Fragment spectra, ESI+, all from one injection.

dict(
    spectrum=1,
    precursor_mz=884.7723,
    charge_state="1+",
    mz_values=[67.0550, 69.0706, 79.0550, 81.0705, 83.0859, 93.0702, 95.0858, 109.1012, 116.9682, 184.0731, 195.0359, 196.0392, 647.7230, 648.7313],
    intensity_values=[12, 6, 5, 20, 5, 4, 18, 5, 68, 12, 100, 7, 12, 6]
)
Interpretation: Best ion formula, uncertain: C56H102NO6+. This scan alone may not settle the call. Much of the strong signal is not assigned to this ion. Retention time: 17.6 min.

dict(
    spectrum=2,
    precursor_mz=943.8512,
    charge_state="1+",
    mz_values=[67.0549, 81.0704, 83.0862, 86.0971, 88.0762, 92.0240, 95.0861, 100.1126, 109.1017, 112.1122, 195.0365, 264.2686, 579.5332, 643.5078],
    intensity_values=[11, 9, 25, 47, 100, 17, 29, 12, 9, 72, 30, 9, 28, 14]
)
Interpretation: By mass alone: 112.1122 C7H14N+, 109.1017 C8H13+, 100.1126 C6H14N+, 95.0861 C7H11+, 88.0762 C4H10NO+, 86.0971 C5H12N+, 83.0862 C6H11+, 81.0704 C6H9+, 67.0549 C5H7+. No confident formula. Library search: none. Retention time: 18.5 min.

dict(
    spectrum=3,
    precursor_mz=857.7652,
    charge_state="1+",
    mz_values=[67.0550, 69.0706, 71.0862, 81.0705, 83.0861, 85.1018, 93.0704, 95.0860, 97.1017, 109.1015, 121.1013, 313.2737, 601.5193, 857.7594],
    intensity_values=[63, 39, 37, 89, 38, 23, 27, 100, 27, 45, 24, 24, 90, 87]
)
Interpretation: By mass alone: 121.1013 C9H13+, 109.1015 C8H13+, 97.1017 C7H13+, 95.0860 C7H11+, 93.0704 C7H9+, 85.1018 C6H13+, 83.0861 C6H11+, 81.0705 C6H9+, 71.0862 C5H11+, 69.0706 C5H9+, 67.0550 C5H7+. No confident formula. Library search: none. Retention time: 18.6 min.

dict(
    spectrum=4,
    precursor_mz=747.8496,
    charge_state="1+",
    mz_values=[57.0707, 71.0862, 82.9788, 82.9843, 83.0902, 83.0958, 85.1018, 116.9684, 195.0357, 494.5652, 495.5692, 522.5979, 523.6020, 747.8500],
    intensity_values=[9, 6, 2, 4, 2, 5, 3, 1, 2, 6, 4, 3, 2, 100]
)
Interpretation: Best ion formula, uncertain: C52H108N+. What was isolated is the M+1 isotope of that ion. Retention time: 18.7 min.

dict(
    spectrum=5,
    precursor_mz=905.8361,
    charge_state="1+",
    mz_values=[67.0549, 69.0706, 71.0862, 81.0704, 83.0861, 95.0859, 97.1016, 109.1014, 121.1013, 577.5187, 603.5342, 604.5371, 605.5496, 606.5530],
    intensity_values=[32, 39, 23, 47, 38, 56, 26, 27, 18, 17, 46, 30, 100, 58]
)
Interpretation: Ion formula C57H110NO6+; adduct and structure open. Class: Glycerolipids. What was isolated is the M+1 isotope of that ion. Confidence 0.98. Retention time: 19.1 min.

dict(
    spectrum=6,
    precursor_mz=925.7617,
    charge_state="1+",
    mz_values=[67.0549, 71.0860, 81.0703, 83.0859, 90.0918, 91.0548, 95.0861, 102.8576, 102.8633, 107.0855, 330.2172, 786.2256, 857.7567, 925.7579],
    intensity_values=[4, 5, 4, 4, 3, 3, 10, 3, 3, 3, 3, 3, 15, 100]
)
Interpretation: By mass alone: 107.0855 C8H11+, 95.0861 C7H11+, 91.0548 C7H7+, 90.0918 C4H12NO+, 83.0859 C6H11+, 81.0703 C6H9+, 71.0860 C5H11+, 67.0549 C5H7+. No confident formula. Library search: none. Retention time: 19.2 min.

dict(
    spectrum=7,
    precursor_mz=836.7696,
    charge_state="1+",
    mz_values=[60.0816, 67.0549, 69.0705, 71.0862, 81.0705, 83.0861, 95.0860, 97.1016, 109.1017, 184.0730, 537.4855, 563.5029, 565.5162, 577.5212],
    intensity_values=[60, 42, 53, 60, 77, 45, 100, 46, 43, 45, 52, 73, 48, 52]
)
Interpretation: By mass alone: 109.1017 C8H13+, 97.1016 C7H13+, 95.0860 C7H11+, 83.0861 C6H11+, 81.0705 C6H9+, 71.0862 C5H11+, 69.0705 C5H9+, 67.0549 C5H7+. No confident formula. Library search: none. Retention time: 19.7 min.

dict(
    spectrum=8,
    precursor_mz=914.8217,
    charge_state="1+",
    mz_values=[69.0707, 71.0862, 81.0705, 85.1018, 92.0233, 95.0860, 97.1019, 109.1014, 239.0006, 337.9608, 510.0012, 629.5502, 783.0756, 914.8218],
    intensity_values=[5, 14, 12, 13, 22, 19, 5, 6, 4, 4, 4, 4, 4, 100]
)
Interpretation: Best ion formula, uncertain: C57H110NaO6+. Retention time: 19.8 min.

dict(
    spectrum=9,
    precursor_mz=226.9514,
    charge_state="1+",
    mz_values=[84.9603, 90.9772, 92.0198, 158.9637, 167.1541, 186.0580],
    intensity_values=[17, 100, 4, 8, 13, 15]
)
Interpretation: Reads as inorganic or metal-containing ion. Confidence 0.80. Retention time: 21.6 min.

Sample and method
Organism: Homo sapiens
Instrument: Q-Exactive MS
Study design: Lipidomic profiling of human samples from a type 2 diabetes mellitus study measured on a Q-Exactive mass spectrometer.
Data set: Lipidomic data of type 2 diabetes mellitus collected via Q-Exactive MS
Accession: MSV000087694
